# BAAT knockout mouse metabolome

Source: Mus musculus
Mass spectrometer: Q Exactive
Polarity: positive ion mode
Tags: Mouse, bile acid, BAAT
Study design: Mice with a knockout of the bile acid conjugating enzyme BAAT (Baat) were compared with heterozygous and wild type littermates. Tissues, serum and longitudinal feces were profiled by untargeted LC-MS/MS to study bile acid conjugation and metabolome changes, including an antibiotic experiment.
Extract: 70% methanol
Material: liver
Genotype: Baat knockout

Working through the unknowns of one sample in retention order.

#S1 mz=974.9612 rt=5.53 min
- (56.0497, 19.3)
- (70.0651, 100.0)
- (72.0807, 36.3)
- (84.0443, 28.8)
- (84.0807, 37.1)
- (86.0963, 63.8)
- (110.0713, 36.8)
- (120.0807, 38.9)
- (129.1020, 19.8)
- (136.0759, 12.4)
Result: Fragments with one fitting formula: 110.0713 C5H8N3+, 86.0963 C5H12N+, 84.0807 C5H10N+, 84.0443 C4H6NO+, 72.0807 C4H10N+, 70.0651 C4H8N+, 56.0497 C3H6N+. Formula: undetermined. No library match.

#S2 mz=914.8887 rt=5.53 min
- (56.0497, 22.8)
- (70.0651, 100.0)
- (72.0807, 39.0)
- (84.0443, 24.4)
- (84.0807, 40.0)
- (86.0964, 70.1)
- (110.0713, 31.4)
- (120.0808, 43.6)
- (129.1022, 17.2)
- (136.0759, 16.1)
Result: Fragments with one fitting formula: 110.0713 C5H8N3+, 86.0964 C5H12N+, 84.0807 C5H10N+, 84.0443 C4H6NO+, 72.0807 C4H10N+, 70.0651 C4H8N+, 56.0497 C3H6N+. Formula: undetermined. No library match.

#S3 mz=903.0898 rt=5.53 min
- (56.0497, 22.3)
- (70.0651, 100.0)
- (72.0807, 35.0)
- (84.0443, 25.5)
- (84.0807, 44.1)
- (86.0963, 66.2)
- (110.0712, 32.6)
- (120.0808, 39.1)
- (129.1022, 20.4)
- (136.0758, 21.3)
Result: Fragments with one fitting formula: 110.0712 C5H8N3+, 86.0963 C5H12N+, 84.0807 C5H10N+, 84.0443 C4H6NO+, 72.0807 C4H10N+, 70.0651 C4H8N+, 56.0497 C3H6N+. Formula: undetermined. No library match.

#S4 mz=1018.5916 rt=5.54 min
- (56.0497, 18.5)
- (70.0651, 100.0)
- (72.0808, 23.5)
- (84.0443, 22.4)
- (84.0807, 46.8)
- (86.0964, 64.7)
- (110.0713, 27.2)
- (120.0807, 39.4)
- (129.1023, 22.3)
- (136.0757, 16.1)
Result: Fragments with one fitting formula: 110.0713 C5H8N3+, 86.0964 C5H12N+, 84.0807 C5H10N+, 84.0443 C4H6NO+, 72.0808 C4H10N+, 70.0651 C4H8N+, 56.0497 C3H6N+. Formula: undetermined. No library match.

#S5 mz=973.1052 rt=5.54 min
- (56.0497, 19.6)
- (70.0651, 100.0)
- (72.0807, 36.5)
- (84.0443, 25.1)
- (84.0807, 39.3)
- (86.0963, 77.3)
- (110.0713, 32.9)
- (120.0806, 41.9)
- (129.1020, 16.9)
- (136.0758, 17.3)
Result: Fragments with one fitting formula: 110.0713 C5H8N3+, 86.0963 C5H12N+, 84.0807 C5H10N+, 84.0443 C4H6NO+, 72.0807 C4H10N+, 70.0651 C4H8N+, 56.0497 C3H6N+. Formula: undetermined. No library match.

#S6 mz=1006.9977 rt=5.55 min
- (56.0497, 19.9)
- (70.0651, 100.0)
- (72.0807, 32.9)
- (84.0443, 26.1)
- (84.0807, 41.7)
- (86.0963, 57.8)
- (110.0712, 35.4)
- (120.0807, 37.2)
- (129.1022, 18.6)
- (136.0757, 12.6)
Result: Fragments with one fitting formula: 110.0712 C5H8N3+, 86.0963 C5H12N+, 84.0807 C5H10N+, 84.0443 C4H6NO+, 72.0807 C4H10N+, 70.0651 C4H8N+, 56.0497 C3H6N+. Formula: undetermined. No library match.

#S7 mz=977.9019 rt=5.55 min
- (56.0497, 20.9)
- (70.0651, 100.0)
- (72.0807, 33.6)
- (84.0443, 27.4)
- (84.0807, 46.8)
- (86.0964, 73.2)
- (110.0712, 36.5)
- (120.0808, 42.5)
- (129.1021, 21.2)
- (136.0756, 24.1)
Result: Fragments with one fitting formula: 110.0712 C5H8N3+, 86.0964 C5H12N+, 84.0807 C5H10N+, 84.0443 C4H6NO+, 72.0807 C4H10N+, 70.0651 C4H8N+, 56.0497 C3H6N+. Formula: undetermined. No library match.

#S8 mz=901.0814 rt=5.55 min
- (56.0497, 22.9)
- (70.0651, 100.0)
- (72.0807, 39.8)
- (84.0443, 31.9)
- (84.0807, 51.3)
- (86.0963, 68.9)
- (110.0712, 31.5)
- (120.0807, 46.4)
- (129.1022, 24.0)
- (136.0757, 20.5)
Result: Fragments with one fitting formula: 110.0712 C5H8N3+, 86.0963 C5H12N+, 84.0807 C5H10N+, 84.0443 C4H6NO+, 72.0807 C4H10N+, 70.0651 C4H8N+, 56.0497 C3H6N+. Formula: undetermined. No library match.

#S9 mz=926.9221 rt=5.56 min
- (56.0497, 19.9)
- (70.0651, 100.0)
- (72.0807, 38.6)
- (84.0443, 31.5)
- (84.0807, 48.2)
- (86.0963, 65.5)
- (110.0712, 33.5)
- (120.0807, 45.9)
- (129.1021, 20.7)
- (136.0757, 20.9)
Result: Fragments with one fitting formula: 110.0712 C5H8N3+, 86.0963 C5H12N+, 84.0807 C5H10N+, 84.0443 C4H6NO+, 72.0807 C4H10N+, 70.0651 C4H8N+, 56.0497 C3H6N+. Formula: undetermined. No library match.

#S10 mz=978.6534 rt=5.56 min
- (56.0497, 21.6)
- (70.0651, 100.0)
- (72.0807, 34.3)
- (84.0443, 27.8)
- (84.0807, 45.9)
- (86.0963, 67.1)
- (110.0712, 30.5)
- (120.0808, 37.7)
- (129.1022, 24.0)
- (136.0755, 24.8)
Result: Fragments with one fitting formula: 110.0712 C5H8N3+, 86.0963 C5H12N+, 84.0807 C5H10N+, 84.0443 C4H6NO+, 72.0807 C4H10N+, 70.0651 C4H8N+, 56.0497 C3H6N+. Formula: undetermined. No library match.

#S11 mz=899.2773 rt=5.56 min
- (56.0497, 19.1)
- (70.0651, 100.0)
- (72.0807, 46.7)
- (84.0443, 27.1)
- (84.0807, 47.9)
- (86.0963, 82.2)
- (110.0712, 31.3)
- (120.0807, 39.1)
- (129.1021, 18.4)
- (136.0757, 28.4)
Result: Fragments with one fitting formula: 110.0712 C5H8N3+, 86.0963 C5H12N+, 84.0807 C5H10N+, 84.0443 C4H6NO+, 72.0807 C4H10N+, 70.0651 C4H8N+, 56.0497 C3H6N+. Formula: undetermined. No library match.

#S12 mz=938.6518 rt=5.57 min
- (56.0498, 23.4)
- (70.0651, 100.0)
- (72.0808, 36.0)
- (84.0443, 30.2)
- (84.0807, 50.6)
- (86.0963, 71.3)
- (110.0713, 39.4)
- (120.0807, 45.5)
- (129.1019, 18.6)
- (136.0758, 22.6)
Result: Fragments with one fitting formula: 110.0713 C5H8N3+, 86.0963 C5H12N+, 84.0807 C5H10N+, 84.0443 C4H6NO+, 72.0808 C4H10N+, 70.0651 C4H8N+, 56.0498 C3H6N+. Formula: undetermined. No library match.

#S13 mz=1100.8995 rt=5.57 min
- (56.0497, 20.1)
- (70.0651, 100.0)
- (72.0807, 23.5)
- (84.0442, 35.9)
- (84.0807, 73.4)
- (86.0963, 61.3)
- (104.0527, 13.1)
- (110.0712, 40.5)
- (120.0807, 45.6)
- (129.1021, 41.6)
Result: Fragments with one fitting formula: 110.0712 C5H8N3+, 86.0963 C5H12N+, 84.0807 C5H10N+, 84.0442 C4H6NO+, 72.0807 C4H10N+, 70.0651 C4H8N+, 56.0497 C3H6N+. Formula: undetermined. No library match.

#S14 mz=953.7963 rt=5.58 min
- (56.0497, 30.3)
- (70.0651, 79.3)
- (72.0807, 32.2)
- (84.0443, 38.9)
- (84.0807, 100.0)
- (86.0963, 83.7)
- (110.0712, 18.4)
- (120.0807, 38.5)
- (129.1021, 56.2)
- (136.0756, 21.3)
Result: Fragments with one fitting formula: 110.0712 C5H8N3+, 86.0963 C5H12N+, 84.0807 C5H10N+, 84.0443 C4H6NO+, 72.0807 C4H10N+, 70.0651 C4H8N+, 56.0497 C3H6N+. Formula: undetermined. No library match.

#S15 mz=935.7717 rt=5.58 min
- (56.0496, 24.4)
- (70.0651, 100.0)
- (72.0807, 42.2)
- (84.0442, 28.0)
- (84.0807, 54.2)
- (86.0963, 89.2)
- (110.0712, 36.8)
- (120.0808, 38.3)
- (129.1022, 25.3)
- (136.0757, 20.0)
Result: Fragments with one fitting formula: 110.0712 C5H8N3+, 86.0963 C5H12N+, 84.0807 C5H10N+, 84.0442 C4H6NO+, 72.0807 C4H10N+, 70.0651 C4H8N+, 56.0496 C3H6N+. Formula: undetermined. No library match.

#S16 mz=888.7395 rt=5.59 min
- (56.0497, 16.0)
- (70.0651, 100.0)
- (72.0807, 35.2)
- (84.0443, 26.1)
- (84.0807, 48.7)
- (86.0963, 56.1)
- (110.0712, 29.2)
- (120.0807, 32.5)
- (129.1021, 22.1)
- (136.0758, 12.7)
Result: Fragments with one fitting formula: 110.0712 C5H8N3+, 86.0963 C5H12N+, 84.0807 C5H10N+, 84.0443 C4H6NO+, 72.0807 C4H10N+, 70.0651 C4H8N+, 56.0497 C3H6N+. Formula: undetermined. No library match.

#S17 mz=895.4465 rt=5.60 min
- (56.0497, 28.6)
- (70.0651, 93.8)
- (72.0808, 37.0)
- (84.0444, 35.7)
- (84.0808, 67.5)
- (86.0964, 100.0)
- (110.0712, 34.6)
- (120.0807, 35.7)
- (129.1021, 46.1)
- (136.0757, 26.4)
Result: Fragments with one fitting formula: 110.0712 C5H8N3+, 86.0964 C5H12N+, 84.0808 C5H10N+, 84.0444 C4H6NO+, 72.0808 C4H10N+, 70.0651 C4H8N+, 56.0497 C3H6N+. Formula: undetermined. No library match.

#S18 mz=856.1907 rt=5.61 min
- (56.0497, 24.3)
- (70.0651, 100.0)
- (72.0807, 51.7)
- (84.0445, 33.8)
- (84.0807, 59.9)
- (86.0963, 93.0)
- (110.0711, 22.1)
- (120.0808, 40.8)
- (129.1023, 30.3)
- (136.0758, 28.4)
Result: Fragments with one fitting formula: 110.0711 C5H8N3+, 86.0963 C5H12N+, 84.0807 C5H10N+, 84.0445 C4H6NO+, 72.0807 C4H10N+, 70.0651 C4H8N+, 56.0497 C3H6N+. Formula: undetermined. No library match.

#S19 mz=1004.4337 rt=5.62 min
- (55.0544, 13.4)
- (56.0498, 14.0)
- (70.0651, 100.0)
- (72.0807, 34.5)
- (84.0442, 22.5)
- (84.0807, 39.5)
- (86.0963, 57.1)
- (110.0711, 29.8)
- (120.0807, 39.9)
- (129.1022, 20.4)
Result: Fragments with one fitting formula: 110.0711 C5H8N3+, 86.0963 C5H12N+, 84.0807 C5H10N+, 84.0442 C4H6NO+, 72.0807 C4H10N+, 70.0651 C4H8N+, 56.0498 C3H6N+, 55.0544 C4H7+. Formula: undetermined. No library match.

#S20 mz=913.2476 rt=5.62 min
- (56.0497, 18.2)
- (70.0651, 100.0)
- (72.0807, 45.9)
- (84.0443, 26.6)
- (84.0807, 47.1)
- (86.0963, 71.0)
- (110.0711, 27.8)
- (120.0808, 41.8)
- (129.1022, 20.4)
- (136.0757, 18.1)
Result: Fragments with one fitting formula: 110.0711 C5H8N3+, 86.0963 C5H12N+, 84.0807 C5H10N+, 84.0443 C4H6NO+, 72.0807 C4H10N+, 70.0651 C4H8N+, 56.0497 C3H6N+. Formula: undetermined. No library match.

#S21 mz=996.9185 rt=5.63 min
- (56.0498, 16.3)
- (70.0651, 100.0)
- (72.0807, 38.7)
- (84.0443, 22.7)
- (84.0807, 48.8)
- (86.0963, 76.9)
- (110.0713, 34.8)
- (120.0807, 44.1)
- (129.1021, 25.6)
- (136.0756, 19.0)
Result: Fragments with one fitting formula: 110.0713 C5H8N3+, 86.0963 C5H12N+, 84.0807 C5H10N+, 84.0443 C4H6NO+, 72.0807 C4H10N+, 70.0651 C4H8N+, 56.0498 C3H6N+. Formula: undetermined. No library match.

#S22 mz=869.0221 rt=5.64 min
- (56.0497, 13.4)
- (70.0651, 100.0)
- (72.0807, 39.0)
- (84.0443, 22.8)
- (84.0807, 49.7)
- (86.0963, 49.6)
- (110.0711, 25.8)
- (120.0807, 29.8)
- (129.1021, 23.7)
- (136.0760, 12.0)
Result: Fragments with one fitting formula: 110.0711 C5H8N3+, 86.0963 C5H12N+, 84.0807 C5H10N+, 84.0443 C4H6NO+, 72.0807 C4H10N+, 70.0651 C4H8N+, 56.0497 C3H6N+. Formula: undetermined. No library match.

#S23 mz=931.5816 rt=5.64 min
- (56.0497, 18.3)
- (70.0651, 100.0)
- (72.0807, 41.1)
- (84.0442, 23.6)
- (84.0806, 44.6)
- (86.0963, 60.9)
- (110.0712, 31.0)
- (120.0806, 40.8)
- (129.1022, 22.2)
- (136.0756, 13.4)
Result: Fragments with one fitting formula: 110.0712 C5H8N3+, 86.0963 C5H12N+, 84.0806 C5H10N+, 84.0442 C4H6NO+, 72.0807 C4H10N+, 70.0651 C4H8N+, 56.0497 C3H6N+. Formula: undetermined. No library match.

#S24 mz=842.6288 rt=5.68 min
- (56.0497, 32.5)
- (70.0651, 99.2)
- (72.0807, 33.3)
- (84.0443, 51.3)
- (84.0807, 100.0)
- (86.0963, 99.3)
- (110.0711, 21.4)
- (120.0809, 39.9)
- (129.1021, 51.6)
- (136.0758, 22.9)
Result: Fragments with one fitting formula: 110.0711 C5H8N3+, 86.0963 C5H12N+, 84.0807 C5H10N+, 84.0443 C4H6NO+, 72.0807 C4H10N+, 70.0651 C4H8N+, 56.0497 C3H6N+. Formula: undetermined. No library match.

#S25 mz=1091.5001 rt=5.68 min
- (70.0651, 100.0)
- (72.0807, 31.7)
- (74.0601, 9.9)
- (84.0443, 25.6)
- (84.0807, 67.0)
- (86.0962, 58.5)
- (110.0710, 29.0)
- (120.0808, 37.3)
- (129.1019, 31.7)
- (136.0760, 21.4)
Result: Fragments with one fitting formula: 110.0710 C5H8N3+, 86.0962 C5H12N+, 84.0807 C5H10N+, 84.0443 C4H6NO+, 74.0601 C3H8NO+, 72.0807 C4H10N+, 70.0651 C4H8N+. Formula: undetermined. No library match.

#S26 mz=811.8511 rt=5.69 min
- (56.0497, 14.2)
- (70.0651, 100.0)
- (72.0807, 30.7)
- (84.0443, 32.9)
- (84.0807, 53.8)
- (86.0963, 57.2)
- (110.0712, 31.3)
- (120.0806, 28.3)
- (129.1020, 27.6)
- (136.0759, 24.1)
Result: Fragments with one fitting formula: 110.0712 C5H8N3+, 86.0963 C5H12N+, 84.0807 C5H10N+, 84.0443 C4H6NO+, 72.0807 C4H10N+, 70.0651 C4H8N+, 56.0497 C3H6N+. Formula: undetermined. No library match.

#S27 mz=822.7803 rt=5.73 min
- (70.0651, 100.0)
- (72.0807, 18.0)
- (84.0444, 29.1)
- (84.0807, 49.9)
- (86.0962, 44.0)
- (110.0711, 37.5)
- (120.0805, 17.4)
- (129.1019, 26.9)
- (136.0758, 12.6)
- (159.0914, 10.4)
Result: Fragments with one fitting formula: 159.0914 C10H11N2+, 110.0711 C5H8N3+, 86.0962 C5H12N+, 84.0807 C5H10N+, 84.0444 C4H6NO+, 72.0807 C4H10N+, 70.0651 C4H8N+. Formula: undetermined. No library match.

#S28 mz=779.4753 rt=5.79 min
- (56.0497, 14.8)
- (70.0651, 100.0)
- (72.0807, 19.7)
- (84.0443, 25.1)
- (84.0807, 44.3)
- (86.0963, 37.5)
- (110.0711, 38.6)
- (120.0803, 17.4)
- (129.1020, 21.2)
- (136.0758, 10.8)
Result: Fragments with one fitting formula: 110.0711 C5H8N3+, 86.0963 C5H12N+, 84.0807 C5H10N+, 84.0443 C4H6NO+, 72.0807 C4H10N+, 70.0651 C4H8N+, 56.0497 C3H6N+. Formula: undetermined. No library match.

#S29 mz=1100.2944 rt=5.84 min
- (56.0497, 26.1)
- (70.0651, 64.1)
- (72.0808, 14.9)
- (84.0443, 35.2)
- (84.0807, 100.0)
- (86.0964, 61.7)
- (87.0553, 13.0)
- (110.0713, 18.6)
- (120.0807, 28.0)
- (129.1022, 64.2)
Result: Fragments with one fitting formula: 110.0713 C5H8N3+, 87.0553 C3H7N2O+, 86.0964 C5H12N+, 84.0807 C5H10N+, 84.0443 C4H6NO+, 72.0808 C4H10N+, 70.0651 C4H8N+, 56.0497 C3H6N+. Formula: undetermined. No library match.

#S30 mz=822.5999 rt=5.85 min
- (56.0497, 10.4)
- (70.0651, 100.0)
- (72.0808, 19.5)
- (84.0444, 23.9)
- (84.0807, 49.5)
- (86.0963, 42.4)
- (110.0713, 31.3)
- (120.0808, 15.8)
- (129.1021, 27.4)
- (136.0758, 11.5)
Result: Fragments with one fitting formula: 110.0713 C5H8N3+, 86.0963 C5H12N+, 84.0807 C5H10N+, 84.0444 C4H6NO+, 72.0808 C4H10N+, 70.0651 C4H8N+, 56.0497 C3H6N+. Formula: undetermined. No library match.

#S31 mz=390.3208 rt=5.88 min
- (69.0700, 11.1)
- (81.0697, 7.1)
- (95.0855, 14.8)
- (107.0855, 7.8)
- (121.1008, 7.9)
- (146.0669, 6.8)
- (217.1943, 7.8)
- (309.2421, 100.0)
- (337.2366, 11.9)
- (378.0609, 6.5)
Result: Ion formula probably C21H44NO5+. This scan alone may not settle the call. Confidence 0.70.
Peaks:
  309.2421 = C19H33O3+ (C2H11NO2 lost)
  121.1008 = C9H13+
  107.0855 = C8H11+
  95.0855 = C7H11+
  81.0697 = C6H9+
  69.0700 = C5H9+

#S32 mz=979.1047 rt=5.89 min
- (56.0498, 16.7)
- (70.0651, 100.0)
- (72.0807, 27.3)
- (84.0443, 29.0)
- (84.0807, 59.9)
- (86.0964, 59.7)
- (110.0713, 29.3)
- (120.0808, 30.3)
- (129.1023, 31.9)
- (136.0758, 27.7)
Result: Fragments with one fitting formula: 110.0713 C5H8N3+, 86.0964 C5H12N+, 84.0807 C5H10N+, 84.0443 C4H6NO+, 72.0807 C4H10N+, 70.0651 C4H8N+, 56.0498 C3H6N+. Formula: undetermined. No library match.

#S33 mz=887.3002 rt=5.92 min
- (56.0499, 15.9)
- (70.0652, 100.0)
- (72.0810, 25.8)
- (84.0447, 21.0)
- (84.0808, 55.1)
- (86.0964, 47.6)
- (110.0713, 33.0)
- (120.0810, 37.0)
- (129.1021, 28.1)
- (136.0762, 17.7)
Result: Fragments with one fitting formula: 110.0713 C5H8N3+, 86.0964 C5H12N+, 84.0808 C5H10N+, 84.0447 C4H6NO+, 72.0810 C4H10N+, 70.0652 C4H8N+, 56.0499 C3H6N+. Formula: undetermined. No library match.

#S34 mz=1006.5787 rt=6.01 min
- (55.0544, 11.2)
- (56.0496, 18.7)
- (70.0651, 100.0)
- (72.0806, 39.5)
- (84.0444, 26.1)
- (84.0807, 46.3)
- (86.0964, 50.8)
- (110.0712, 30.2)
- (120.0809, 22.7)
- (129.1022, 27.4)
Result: Fragments with one fitting formula: 110.0712 C5H8N3+, 86.0964 C5H12N+, 84.0807 C5H10N+, 84.0444 C4H6NO+, 72.0806 C4H10N+, 70.0651 C4H8N+, 56.0496 C3H6N+, 55.0544 C4H7+. Formula: undetermined. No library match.
